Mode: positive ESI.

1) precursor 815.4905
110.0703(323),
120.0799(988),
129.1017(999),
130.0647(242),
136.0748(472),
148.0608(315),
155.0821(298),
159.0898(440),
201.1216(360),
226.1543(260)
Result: Fragments with one fitting formula: 130.0647 C9H8N+. Often a marker: 130.0647 (indole methylene); isomers are possible. RT = 6.1 min

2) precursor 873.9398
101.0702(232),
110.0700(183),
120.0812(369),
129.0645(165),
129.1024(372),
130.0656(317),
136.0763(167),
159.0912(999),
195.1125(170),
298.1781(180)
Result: Fragments with one fitting formula: 136.0763 C8H10NO+, 130.0656 C9H8N+, 101.0702 C4H9N2O+. Often a marker: 136.0763 (tyrosine immonium), 130.0656 (indole methylene); isomers are possible. RT = 6.1 min

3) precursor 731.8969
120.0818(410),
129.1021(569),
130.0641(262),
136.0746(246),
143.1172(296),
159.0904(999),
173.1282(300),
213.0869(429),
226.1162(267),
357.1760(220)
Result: Unassigned. RT = 6.1 min

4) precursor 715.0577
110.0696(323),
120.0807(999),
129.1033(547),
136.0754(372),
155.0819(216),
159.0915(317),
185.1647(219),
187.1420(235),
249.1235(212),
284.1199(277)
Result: Unknown. RT = 6.1 min

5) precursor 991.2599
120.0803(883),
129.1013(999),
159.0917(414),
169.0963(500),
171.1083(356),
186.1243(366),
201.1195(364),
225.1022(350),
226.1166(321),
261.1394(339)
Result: Not annotated. RT = 5.9 min

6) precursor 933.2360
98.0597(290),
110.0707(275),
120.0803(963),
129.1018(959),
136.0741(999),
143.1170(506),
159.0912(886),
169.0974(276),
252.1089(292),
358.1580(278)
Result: Fragments with one fitting formula: 159.0912 C10H11N2+. Often a marker: 159.0912 (tryptophan immonium); isomers are possible. RT = 5.9 min

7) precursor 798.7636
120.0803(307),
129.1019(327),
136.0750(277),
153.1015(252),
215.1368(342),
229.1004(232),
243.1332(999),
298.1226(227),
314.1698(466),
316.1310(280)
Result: No confident match or formula. RT = 5.8 min

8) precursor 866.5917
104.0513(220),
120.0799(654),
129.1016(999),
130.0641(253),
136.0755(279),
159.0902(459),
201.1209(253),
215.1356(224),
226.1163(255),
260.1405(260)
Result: No confident match or formula. RT = 6.1 min

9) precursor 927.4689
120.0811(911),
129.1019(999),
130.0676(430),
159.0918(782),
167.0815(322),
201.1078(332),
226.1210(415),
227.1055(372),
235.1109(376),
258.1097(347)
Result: Unassigned. RT = 6.1 min

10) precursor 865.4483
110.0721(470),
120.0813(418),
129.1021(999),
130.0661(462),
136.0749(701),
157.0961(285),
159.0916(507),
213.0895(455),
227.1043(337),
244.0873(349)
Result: Fragments with one fitting formula: 130.0661 C9H8N+. Often a marker: 130.0661 (indole methylene); isomers are possible. RT = 6.3 min

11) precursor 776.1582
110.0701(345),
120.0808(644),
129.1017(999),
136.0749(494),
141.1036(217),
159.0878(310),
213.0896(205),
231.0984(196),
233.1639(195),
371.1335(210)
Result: No confident match or formula. RT = 6.1 min

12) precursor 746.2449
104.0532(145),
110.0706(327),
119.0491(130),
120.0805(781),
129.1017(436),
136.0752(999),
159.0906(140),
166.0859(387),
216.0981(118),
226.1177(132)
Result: Not annotated. RT = 5.4 min

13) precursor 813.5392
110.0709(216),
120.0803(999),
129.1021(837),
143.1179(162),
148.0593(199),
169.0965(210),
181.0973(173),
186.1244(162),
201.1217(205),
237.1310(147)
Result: Not annotated. RT = 5.9 min

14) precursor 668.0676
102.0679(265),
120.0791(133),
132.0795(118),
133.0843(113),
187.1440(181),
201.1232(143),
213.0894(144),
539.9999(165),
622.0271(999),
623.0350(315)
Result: Best ion formula, uncertain: C30H27BrN3O8S+. RT = 5.7 min.
Peak formulas, by exact mass: 622.0271: C28H21BrN3O7S+ loss of C2H6O; 201.1232: C9H17N2O3+; 132.0795: C9H10N+

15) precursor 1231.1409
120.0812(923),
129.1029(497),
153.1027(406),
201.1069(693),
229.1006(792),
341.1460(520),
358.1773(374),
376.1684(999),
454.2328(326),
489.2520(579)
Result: Unassigned. RT = 6.3 min

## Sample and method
Organism or sample type: Homo sapiens
MS platform: maXis
Study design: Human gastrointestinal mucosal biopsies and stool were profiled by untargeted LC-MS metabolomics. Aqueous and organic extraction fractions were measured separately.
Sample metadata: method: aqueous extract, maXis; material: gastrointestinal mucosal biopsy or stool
Study: Human dataset
Keywords: Human, Gastrointestinal tract
Repository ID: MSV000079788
